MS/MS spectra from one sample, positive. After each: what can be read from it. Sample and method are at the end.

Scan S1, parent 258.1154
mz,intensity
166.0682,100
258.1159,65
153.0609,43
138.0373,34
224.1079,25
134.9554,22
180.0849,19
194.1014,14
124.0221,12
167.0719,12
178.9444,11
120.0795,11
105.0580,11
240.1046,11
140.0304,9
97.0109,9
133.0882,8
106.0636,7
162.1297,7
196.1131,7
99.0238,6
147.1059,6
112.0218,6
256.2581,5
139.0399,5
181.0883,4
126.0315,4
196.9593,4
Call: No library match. Candidate ion formulas, none certain: C12H20NO3S+ (57% of fragment height). Mass differences fit H2O to 240.1046. Retention 90 s.

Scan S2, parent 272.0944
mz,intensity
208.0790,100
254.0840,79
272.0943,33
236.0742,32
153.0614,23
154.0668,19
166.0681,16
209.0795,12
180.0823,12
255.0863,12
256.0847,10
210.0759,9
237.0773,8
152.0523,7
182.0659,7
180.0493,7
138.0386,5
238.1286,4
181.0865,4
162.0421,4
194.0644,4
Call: Likely formula C12H17NO4S ([M+H]+, ion C12H18NO4S+). (p = 0.77). Retention 163 s.
Chance of each structure for C12H17NO4S [M+H]+: Nc1cc(CCCC(=O)O)sc1CCCC(=O)O 17%; something else 83%
Peaks: m/z 272.0943 C12H18NO4S+ (precursor); m/z 254.0840 C12H16NO3S+ (H2O lost); m/z 236.0742 C12H14NO2S+ (2 H2O lost); m/z 210.0759 C10H12NO4+ (C2H6S lost); m/z 208.0790 C11H14NOS+ (CH2O2 + H2O lost)

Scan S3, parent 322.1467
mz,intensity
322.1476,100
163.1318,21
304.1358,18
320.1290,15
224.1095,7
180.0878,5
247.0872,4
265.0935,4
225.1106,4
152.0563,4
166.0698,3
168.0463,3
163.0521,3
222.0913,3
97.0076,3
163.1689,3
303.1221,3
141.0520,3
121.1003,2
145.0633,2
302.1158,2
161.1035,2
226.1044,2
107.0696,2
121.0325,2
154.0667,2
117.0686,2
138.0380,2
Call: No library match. No confident formula. Mass differences fit H2O to 304.1358. By mass alone: 163.1318 C8H19O3+, 107.0696 C4H11O3+. Retention 166 s.

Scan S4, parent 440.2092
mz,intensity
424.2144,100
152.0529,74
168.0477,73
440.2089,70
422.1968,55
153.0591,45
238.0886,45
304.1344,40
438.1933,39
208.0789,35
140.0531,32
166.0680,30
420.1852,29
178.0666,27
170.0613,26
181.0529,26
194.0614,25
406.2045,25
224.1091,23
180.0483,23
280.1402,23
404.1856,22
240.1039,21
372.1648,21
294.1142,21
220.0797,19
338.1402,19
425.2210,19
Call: Ion formula probably C22H34NO6S+. (p = 0.56). Retention 179 s.
Peaks: m/z 440.2089 C22H34NO6S+ (precursor); m/z 422.1968 C22H32NO5S+ (H2O lost); m/z 372.1648 C21H26NO3S+ (CH8O3 lost); m/z 338.1402 C17H24NO4S+; m/z 294.1142 C15H20NO3S+; m/z 240.1039 C12H18NO2S+; m/z 238.0886 C12H16NO2S+; m/z 224.1091 C12H18NOS+; m/z 220.0797 C12H14NOS+; m/z 208.0789 C11H14NOS+; m/z 181.0529 C6H13O4S+; m/z 180.0483 C9H10NOS+; m/z 168.0477 C8H10NOS+

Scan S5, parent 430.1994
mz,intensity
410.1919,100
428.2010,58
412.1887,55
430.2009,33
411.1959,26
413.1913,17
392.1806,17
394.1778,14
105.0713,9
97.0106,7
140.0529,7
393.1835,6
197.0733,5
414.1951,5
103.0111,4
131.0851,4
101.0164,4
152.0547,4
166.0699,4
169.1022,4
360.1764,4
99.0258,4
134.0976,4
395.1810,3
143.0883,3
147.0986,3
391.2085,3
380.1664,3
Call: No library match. No confident formula. Mass differences fit H2O to 412.1887, HF to 410.1919, 2 H2O to 394.1778. Retention 179 s.

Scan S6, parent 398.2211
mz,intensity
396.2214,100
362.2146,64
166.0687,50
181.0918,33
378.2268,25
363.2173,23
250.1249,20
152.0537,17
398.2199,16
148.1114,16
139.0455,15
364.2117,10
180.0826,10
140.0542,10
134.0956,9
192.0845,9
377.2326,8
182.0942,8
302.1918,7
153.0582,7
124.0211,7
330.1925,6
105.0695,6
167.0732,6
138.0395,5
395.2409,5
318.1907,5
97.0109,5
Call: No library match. No confident formula. By mass alone: 148.1114 C10H14N+, 105.0695 C8H9+. Retention 181 s.

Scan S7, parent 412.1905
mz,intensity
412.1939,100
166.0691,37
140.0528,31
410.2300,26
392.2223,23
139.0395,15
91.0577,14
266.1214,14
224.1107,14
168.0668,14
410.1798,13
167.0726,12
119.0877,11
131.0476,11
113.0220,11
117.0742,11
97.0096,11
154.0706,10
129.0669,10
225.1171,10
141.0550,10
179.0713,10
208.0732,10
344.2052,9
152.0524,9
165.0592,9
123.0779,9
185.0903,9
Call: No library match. No confident formula. By mass alone: 139.0395 C7H7O3+. Retention 192 s.

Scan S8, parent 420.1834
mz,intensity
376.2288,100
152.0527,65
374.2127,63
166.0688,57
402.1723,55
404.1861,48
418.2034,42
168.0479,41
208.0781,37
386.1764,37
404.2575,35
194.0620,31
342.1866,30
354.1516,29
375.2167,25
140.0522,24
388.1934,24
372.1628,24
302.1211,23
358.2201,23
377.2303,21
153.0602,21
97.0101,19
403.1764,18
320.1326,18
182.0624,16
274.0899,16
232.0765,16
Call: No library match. No confident formula. Mass differences fit H2O to 402.1723. Retention 193 s.

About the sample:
Source: Cyanobacteria
Acquired on: maXis
Study design: A library of fractions from cyanobacterial collections was profiled by LC-MS/MS for natural product discovery on plates 32, 33 and 34. Runs are fractions of different collections plus solvent blanks; no experimental groups are compared.
Title: Cyanobacteria Plate 32 33 34
Keywords: cyanobacterial extracts
